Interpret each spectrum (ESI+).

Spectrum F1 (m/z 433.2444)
245.139	100	C12H21O5+ (loss of C9H16O4)
227.129	54	C12H19O4+
415.236	51
397.223	19	C21H33O7+ (loss of 2 H2O)
189.112	17	C9H17O4+
125.096	17	C8H13O+
171.104	14
431.234	11
416.231	8
246.141	7
190.118	5
-> Best ion formula, uncertain: C21H37O9+. This scan alone may not settle the call. Confidence 0.72. Observed at 4.1 min.

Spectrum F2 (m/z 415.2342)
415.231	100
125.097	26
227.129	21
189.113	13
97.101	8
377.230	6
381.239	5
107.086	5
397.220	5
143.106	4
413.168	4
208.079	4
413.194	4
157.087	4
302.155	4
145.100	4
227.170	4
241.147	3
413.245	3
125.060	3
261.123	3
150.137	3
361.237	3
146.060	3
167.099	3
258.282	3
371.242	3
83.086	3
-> Best ion formula, uncertain: C21H35O8+. This scan alone may not settle the call. Observed at 4.2 min.

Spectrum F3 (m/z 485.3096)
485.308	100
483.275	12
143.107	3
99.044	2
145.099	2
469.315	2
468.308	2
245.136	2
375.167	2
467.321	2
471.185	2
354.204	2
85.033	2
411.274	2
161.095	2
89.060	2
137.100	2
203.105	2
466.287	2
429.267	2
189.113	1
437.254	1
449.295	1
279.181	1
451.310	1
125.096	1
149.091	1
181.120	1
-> Fragments with one fitting formula: 125.096 C8H13O+, 99.044 C5H7O2+, 89.060 C4H9O2+. Observed at 4.2 min.

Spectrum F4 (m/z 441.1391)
285.021	100	C13H7N3O3S+•
423.123	62
156.012	47
139.110	30
268.121	29
287.017	26
425.120	24	C22H20FN3O3S+•
424.136	15	C22H21FN4O2S+•
439.269	10
439.228	9
352.134	9	C21H19FNO3+ (loss of CH3N3S)
286.020	8
270.120	8
140.114	8
95.086	6	C7H11+
121.099	6
269.123	6
137.064	6
99.044	5	C5H7O2+
182.066	5
108.043	5
130.017	5
267.158	5
135.122	5
263.079	5
123.081	5
221.088	5
287.056	5
-> Best ion formula, uncertain: C22H22FN4O3S+. This scan alone may not settle the call. Confidence 0.65. Observed at 4.2 min.

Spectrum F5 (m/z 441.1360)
285.021	100	C10H10ClN4O2S+ (loss of C9H16O2)
423.124	79	C19H24ClN4O3S+ (loss of H2O)
156.011	44	C6H6NO2S+
139.112	36	C9H15O+
287.017	28
268.122	25	C13H19ClN3O+ (loss of C6H7NO3S)
425.122	20
424.129	17
270.116	12	C13H20NO3S+ (loss of C6H6ClN3O)
286.032	10
439.232	8
439.196	8
93.071	8	C7H9+
269.124	7
140.111	7
151.110	6
83.049	6	C5H7O+
89.059	6
157.010	6
130.018	5	C4H5ClN3+
311.171	5
185.087	5
290.100	5
147.119	5
258.197	5	C16H24N3+ (loss of C3H2ClNO4S)
439.276	5
261.146	5
329.223	5
-> Best ion formula, uncertain: C19H26ClN4O4S+. Confidence 0.61. Observed at 4.2 min.

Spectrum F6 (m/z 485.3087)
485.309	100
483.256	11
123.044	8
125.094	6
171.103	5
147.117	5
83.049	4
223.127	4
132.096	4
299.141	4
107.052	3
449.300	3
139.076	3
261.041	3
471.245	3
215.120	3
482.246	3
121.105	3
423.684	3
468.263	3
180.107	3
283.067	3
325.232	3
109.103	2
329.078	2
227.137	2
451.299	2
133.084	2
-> Best ion formula, uncertain: C24H46NaO8+. The call may need more than this one scan. Observed at 4.2 min.

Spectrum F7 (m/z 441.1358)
285.022	100	C10H10ClN4O2S+ (loss of C9H16O2)
423.127	76	C19H24ClN4O3S+ (loss of H2O)
139.111	53	C9H15O+
156.012	47	C6H6NO2S+
287.015	40
425.123	24
268.122	20	C13H19ClN3O+ (loss of C6H7NO3S)
424.127	20
286.028	14	C10H11ClN4O2S+•
108.041	11
130.014	10	C4H4NO4+
439.233	9
125.095	8	C8H13O+
439.185	6
181.081	6	C8H18ClS+
270.121	6
79.057	6
405.283	6
95.082	5
140.111	5
249.129	5
283.144	5
269.126	5
273.144	5
155.087	5
384.187	5
280.153	4
121.098	4	C4H13N2O2+
-> Best ion formula, uncertain: C19H26ClN4O4S+. Confidence 0.61. Observed at 4.2 min.

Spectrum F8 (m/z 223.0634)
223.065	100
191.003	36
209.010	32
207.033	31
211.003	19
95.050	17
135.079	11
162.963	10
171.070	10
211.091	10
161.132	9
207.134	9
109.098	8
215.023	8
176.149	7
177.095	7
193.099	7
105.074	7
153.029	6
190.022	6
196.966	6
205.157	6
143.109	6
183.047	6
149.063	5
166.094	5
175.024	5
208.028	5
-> Likely siloxane background ion. This scan alone may not settle the call. Confidence 0.93. Observed at 4.2 min.

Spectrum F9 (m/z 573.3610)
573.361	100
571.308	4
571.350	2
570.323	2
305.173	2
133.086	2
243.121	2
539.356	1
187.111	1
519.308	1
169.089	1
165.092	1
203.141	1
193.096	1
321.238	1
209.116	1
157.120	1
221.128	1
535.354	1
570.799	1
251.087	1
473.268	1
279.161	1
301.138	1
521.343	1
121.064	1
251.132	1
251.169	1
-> Fragments with one fitting formula: 133.086 C6H13O3+, 121.064 C8H9O+. Observed at 4.3 min.

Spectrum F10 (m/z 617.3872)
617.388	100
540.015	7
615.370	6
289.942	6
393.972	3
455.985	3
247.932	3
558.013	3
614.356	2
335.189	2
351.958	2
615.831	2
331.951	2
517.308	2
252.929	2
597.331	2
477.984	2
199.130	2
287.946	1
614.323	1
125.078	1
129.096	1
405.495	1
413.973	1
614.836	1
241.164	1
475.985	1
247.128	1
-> Best ion formula, uncertain: C30H58NaO11+. This scan alone may not settle the call. Observed at 4.3 min.

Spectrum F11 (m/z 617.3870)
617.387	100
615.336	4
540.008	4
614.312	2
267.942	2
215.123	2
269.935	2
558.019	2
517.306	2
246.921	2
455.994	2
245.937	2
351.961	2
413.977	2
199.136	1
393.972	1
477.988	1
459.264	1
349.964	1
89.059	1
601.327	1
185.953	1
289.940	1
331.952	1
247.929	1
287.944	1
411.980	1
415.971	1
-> Best ion formula, uncertain: C30H58NaO11+. This scan alone may not settle the call. Observed at 4.3 min.

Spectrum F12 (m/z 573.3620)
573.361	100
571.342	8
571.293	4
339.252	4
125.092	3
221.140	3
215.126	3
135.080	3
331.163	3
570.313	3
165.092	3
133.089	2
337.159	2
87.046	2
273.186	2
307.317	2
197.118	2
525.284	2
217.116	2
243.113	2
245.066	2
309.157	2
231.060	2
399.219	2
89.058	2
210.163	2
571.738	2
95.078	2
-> Fragments with one fitting formula: 165.092 C10H13O2+. Observed at 4.3 min.

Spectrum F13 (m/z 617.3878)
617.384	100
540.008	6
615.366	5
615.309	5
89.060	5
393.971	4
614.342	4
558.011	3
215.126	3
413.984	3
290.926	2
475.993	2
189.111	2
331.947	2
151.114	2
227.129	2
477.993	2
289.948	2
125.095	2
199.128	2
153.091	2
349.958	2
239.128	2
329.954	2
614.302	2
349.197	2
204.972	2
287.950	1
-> Best ion formula, uncertain: C30H58NaO11+. This scan alone may not settle the call. Observed at 4.3 min.

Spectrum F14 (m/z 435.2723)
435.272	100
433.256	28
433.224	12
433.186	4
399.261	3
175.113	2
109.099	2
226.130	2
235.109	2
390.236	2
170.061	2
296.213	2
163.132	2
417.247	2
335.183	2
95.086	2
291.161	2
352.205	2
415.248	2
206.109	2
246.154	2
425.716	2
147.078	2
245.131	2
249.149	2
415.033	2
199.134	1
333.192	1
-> Best ion formula, uncertain: C23H40NaO6+. This scan alone may not settle the call. Observed at 4.3 min.

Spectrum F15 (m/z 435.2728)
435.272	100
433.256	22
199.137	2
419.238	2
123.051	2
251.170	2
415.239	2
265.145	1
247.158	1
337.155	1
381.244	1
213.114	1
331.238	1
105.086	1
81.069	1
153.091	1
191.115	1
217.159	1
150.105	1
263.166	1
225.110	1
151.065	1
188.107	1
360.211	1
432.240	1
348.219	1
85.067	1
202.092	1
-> Best ion formula, uncertain: C23H40NaO6+. This scan alone may not settle the call. Observed at 4.3 min.

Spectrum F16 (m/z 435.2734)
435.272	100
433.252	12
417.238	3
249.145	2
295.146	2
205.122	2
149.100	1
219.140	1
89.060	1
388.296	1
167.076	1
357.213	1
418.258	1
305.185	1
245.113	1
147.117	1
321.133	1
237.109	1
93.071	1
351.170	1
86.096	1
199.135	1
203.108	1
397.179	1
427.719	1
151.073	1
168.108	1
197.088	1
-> Best ion formula, uncertain: C23H40NaO6+. This scan alone may not settle the call. Observed at 4.4 min.

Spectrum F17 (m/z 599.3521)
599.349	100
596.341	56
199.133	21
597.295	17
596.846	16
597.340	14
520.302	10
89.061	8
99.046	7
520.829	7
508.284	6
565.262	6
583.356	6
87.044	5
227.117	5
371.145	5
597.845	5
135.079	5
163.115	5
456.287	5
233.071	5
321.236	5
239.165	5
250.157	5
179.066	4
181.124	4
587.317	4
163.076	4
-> Fragments with one fitting formula: 87.044 C4H7O2+. Observed at 4.4 min.

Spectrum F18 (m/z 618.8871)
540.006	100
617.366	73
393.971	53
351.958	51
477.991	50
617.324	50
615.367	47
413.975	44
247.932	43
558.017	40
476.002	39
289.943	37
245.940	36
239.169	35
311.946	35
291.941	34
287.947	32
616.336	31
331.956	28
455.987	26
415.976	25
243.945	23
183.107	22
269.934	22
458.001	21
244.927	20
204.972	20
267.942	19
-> Likely inorganic or metal-containing ion. Confidence 0.80. Observed at 4.4 min.

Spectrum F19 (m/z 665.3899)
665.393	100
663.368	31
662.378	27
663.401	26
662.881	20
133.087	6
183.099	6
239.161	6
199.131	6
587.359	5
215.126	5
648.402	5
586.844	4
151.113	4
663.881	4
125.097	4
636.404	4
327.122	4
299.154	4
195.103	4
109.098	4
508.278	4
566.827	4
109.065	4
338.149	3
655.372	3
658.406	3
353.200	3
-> Fragments with one fitting formula: 133.087 C6H13O3+, 109.065 C7H9O+. Observed at 4.4 min.
